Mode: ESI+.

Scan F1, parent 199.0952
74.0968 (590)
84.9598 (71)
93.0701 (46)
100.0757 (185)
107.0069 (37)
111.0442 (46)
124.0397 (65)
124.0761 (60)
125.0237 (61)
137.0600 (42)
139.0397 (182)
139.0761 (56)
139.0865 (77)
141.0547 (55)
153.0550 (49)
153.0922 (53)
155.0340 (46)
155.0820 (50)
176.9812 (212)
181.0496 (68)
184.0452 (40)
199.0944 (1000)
Low-mass fragments fit 155.0820 C7H11N2O2+, 155.0340 C7H7O4+, 153.0550 C8H9O3+, 141.0547 C7H9O3+, 139.0865 C7H11N2O+, 139.0397 C7H7O3+, 137.0600 C8H9O2+, 125.0237 C6H5O3+, 124.0761 C7H10NO+, 124.0397 C6H6NO2+, 111.0442 C6H7O2+, 93.0701 C7H9+. Observed at 0.8 min.

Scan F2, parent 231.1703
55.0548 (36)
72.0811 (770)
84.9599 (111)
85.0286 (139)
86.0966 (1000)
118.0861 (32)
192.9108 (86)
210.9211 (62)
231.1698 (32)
Ion C11H23N2O3+, likely [M+H]+ of C11H22N2O3; structure open. Class: Carboxylic acids and derivatives. Confidence 0.99. Observed at 0.8 min.
Chance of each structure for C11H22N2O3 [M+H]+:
Valylleucine, CC(C)CC(NC(=O)C(N)C(C)C)C(=O)O, p=0.18
ValylIsoleucine, CCC(C)C(NC(=O)C(N)C(C)C)C(=O)O, p=0.08
other, p=0.74
Peaks:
72.0811: C4H10N+
85.0286: C4H5O2+
86.0966: C5H12N+
231.1698: precursor

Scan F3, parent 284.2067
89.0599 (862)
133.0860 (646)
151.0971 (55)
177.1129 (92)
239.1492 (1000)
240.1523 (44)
Tentatively 3,6,9,12,15-Pentaoxaheptadecan-1-ol, CCOCCOCCOCCOCCOCCO (C12H26O6, [M+NH4]+). Class: Organooxygen compounds. Confidence 0.55. Observed at 0.8 min.
Chance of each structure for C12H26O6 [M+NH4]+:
3,6,9,12,15-Pentaoxaheptadecan-1-ol, CCOCCOCCOCCOCCOCCO, p=0.55
other, p=0.45
Peaks:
89.0599: C4H9O2+
133.0860: C6H13O3+
151.0971: C6H15O4+
239.1492: C10H23O6+

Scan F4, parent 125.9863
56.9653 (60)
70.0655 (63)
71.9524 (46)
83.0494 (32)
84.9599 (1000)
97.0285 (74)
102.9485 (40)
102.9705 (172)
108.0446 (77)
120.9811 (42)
Reads as calcium adduct ion (CaC3H4NO2+). Confidence 0.65. Observed at 0.8 min.

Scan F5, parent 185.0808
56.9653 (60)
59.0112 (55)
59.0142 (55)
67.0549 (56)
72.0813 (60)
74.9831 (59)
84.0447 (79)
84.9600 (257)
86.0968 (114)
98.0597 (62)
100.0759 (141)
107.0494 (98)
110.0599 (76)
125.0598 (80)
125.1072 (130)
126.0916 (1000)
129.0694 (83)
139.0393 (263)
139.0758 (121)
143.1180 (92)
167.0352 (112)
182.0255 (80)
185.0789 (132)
Neutral losses: CH2O2 to 139.0758, C2H6O to 139.0393. Low-mass fragments fit 139.0758 C8H11O2+, 139.0393 C7H7O3+, 125.0598 C7H9O2+, 110.0599 C6H8NO+, 107.0494 C7H7O+, 67.0549 C5H7+. Observed at 0.9 min.

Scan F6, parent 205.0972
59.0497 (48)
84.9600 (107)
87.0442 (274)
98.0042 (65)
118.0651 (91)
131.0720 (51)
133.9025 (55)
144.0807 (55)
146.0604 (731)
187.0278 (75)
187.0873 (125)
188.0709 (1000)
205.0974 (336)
[M+H]+ of C11H12N2O2, probably Tryptophan, NC(Cc1c[nH]c2ccccc12)C(=O)O. Class: Indoles and derivatives. Confidence 0.79. Observed at 0.9 min.
Chance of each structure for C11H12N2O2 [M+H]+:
Tryptophan, NC(Cc1c[nH]c2ccccc12)C(=O)O, p=0.79
other, p=0.21
Peaks:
59.0497: C3H7O+
87.0442: C4H7O2+
118.0651: C8H8N+
144.0807: C10H10N+
146.0604: C9H8NO+
187.0873: C11H11N2O+
188.0709: C11H10NO2+
205.0974: precursor

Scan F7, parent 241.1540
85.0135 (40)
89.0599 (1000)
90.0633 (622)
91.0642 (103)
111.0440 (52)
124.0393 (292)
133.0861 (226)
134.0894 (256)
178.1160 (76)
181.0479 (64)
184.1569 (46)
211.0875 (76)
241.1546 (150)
Best ion formula, uncertain: C12H21N2O3+. This scan alone may not settle the call. Confidence 0.51. Observed at 0.9 min.
Chance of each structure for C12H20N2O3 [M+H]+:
CCCc1nc(C(=O)OCC)c(C(C)(C)O)[nH]1, p=0.16
CCC1=C(C(O)O)C=C(C(=O)NC)N(CC)C1, p=0.07
other, p=0.77
Peaks:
111.0440: C6H7O2+
124.0393: C6H6NO2+
241.1546: precursor

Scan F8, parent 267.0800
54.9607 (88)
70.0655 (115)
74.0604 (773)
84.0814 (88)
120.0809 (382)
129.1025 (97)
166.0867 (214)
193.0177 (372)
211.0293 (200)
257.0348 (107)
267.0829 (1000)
Low-mass fragments fit 166.0867 C9H12NO2+, 129.1025 C6H13N2O+, 120.0809 C8H10N+, 84.0814 C5H10N+, 74.0604 C3H8NO+, 70.0655 C4H8N+. Possible markers: 120.0809 (phenylalanine immonium). Observed at 0.9 min.

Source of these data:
Organism or sample type: Homo sapiens
Mass spectrometer: Q Exactive
Time: 10:00 h
Material: saliva
Extract: 80% methanol
Dataset: SEED - Saliva Dataset
Keywords: saliva, human, SEED
